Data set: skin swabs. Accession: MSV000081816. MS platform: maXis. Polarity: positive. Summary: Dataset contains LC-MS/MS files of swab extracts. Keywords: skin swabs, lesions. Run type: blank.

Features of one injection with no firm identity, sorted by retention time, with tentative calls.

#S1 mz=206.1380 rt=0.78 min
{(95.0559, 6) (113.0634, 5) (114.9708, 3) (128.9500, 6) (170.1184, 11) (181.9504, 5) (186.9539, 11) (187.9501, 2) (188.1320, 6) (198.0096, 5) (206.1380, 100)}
Tentative composition C9H20NO4+.

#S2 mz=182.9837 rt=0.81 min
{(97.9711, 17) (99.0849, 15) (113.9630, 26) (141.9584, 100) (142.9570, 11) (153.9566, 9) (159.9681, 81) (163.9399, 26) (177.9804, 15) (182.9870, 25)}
Likely inorganic or metal-containing ion.

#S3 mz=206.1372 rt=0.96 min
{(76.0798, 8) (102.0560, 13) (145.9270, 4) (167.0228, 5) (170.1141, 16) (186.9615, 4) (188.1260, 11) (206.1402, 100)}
The ion is C9H20NO4+. This scan alone may not settle the call.

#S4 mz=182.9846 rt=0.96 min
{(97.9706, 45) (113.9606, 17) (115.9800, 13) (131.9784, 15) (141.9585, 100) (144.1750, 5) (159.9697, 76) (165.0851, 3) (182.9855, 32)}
Likely inorganic or metal-containing ion.

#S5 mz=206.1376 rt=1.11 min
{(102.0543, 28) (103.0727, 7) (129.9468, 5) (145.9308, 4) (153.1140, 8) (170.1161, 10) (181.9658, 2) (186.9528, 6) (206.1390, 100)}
[M+H]+ of C9H19NO4; best candidate, uncertain: Dexpanthenol, CC(C)(CO)C(O)C(=O)NCCCO.
Peaks: 206.1390 precursor | 170.1161 C9H16NO2+ (2 H2O lost) | 102.0543 C4H8NO2+ (C5H12O2 lost)
Possible structures for C9H19NO4 [M+H]+ (probability): Dexpanthenol, CC(C)(CO)C(O)C(=O)NCCCO: 0.61 | something else: 0.39

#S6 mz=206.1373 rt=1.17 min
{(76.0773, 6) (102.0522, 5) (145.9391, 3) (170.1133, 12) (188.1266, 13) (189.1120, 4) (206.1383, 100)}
Likely Dexpanthenol, CC(C)(CO)C(O)C(=O)NCCCO (C9H19NO4, [M+H]+). Likely class: Fatty Acyls.
Peaks: 206.1383 precursor | 189.1120 C9H17O4+ (NH3 lost) | 188.1266 C9H18NO3+ (H2O lost) | 76.0773 C3H10NO+ (C6H10O3 lost)
Possible structures for C9H19NO4 [M+H]+ (probability): Dexpanthenol, CC(C)(CO)C(O)C(=O)NCCCO: 0.80 | something else: 0.20

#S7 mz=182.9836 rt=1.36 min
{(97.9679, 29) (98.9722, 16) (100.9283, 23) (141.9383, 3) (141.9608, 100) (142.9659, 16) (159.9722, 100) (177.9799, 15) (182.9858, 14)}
Likely inorganic or metal-containing ion.

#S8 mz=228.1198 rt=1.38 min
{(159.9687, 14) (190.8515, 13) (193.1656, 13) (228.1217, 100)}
Tentative composition C9H19NNaO4+. This ion alone may not settle the call.

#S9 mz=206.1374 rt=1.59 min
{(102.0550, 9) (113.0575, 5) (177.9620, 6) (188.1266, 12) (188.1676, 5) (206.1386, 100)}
[M+H]+ of C9H19NO4; a weak lead is Dexpanthenol, CC(C)(CO)C(O)C(=O)NCCCO or something close to it.
Peaks: 206.1386 precursor | 188.1266 C9H18NO3+ (H2O lost) | 102.0550 C4H8NO2+ (C5H12O2 lost)
Possible structures for C9H19NO4 [M+H]+ (probability): Dexpanthenol, CC(C)(CO)C(O)C(=O)NCCCO: 0.49 | something else: 0.51

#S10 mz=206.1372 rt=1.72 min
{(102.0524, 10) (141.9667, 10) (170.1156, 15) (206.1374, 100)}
[M+H]+ of C9H19NO4; a weak lead is Dexpanthenol, CC(C)(CO)C(O)C(=O)NCCCO or something close to it.

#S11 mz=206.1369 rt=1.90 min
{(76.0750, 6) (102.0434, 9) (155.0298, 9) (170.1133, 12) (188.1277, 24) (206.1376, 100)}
[M+H]+ of C9H19NO4; a weak lead is Dexpanthenol, CC(C)(CO)C(O)C(=O)NCCCO or something close to it.

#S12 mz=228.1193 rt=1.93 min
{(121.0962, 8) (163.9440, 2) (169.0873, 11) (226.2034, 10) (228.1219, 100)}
Tentative composition C9H19NNaO4+. This ion alone may not settle the call.

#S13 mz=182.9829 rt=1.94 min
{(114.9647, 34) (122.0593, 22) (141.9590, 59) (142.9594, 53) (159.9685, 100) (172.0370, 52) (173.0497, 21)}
Likely inorganic or metal-containing ion. This scan alone may not settle the call.

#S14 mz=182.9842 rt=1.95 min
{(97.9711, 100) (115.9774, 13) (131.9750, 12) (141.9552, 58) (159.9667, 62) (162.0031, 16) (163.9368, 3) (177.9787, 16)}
Likely inorganic or metal-containing ion.

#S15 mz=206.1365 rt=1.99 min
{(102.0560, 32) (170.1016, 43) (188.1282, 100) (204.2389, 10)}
[M+H]+ of C9H19NO4; best candidate, uncertain: Dexpanthenol, CC(C)(CO)C(O)C(=O)NCCCO. This scan alone may not settle the call.
Peaks: 188.1282 C9H18NO3+ (H2O lost) | 102.0560 C4H8NO2+ (C5H12O2 lost)
Possible structures for C9H19NO4 [M+H]+ (probability): Dexpanthenol, CC(C)(CO)C(O)C(=O)NCCCO: 0.61 | 2,4-dihydroxy-N-(3-hydroxypropyl)-2,3-dimethylbutanamide, CC(CO)C(C)(O)C(=O)NCCCO: 0.08 | something else: 0.31

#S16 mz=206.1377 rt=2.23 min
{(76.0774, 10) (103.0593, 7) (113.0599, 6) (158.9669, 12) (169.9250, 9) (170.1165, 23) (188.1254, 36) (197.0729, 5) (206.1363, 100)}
The ion is C9H20NO4+. This scan alone may not settle the call.

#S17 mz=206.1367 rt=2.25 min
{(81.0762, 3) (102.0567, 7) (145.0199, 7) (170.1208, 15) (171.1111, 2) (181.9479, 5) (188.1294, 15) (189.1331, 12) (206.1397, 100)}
Tentative composition C9H20NO4+. This scan alone may not settle the call.

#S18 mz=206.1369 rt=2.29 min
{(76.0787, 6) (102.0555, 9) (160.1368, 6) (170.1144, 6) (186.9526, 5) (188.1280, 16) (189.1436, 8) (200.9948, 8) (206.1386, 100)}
[M+H]+ of C9H19NO4; best candidate, uncertain: Dexpanthenol, CC(C)(CO)C(O)C(=O)NCCCO.

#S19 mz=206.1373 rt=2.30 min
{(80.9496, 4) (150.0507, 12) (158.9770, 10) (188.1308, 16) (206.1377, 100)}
Tentative composition C9H20NO4+.

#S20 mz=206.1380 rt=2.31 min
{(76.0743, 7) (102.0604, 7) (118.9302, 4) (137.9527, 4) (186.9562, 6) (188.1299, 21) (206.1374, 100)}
[M+H]+ of C9H19NO4; a weak lead is Dexpanthenol, CC(C)(CO)C(O)C(=O)NCCCO or something close to it.
Peaks: 206.1374 precursor | 188.1299 C9H18NO3+ (H2O lost) | 76.0743 C3H10NO+ (C6H10O3 lost)
Possible structures for C9H19NO4 [M+H]+ (probability): Dexpanthenol, CC(C)(CO)C(O)C(=O)NCCCO: 0.32 | something else: 0.68

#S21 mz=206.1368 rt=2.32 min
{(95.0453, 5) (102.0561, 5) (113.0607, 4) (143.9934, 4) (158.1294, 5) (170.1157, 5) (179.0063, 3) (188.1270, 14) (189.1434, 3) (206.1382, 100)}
[M+H]+ of C9H19NO4; best candidate, uncertain: Dexpanthenol, CC(C)(CO)C(O)C(=O)NCCCO.
Peaks: 206.1382 precursor | 188.1270 C9H18NO3+ (H2O lost) | 170.1157 C9H16NO2+ (2 H2O lost) | 113.0607 C6H9O2+ (C3H11NO2 lost) | 102.0561 C4H8NO2+ (C5H12O2 lost)
Possible structures for C9H19NO4 [M+H]+ (probability): Dexpanthenol, CC(C)(CO)C(O)C(=O)NCCCO: 0.52 | something else: 0.48

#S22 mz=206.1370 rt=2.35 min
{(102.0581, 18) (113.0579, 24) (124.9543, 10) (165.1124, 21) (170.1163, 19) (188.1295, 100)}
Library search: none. Ranked ion formulas (unconfirmed): C9H20NO4+, score 0.90. Top candidate: [M+H]+ of C9H19NO4. Under C9H20NO4+: fragments: 188.1295 C9H18NO3+, 170.1163 C9H16NO2+, 165.1124 C7H17O4+, 113.0579 C6H9O2+. Losses from the precursor: 2 H2O to 170.1163.

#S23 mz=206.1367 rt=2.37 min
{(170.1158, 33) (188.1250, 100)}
The ion is C9H20NO4+. This scan alone may not settle the call.

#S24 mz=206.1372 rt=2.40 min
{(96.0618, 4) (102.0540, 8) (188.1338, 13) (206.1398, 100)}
The ion is C9H20NO4+. This scan alone may not settle the call.

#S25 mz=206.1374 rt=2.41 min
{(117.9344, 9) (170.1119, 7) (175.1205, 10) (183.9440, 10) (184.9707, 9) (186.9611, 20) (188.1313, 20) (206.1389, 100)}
The ion is C9H20NO4+. This scan alone may not settle the call.
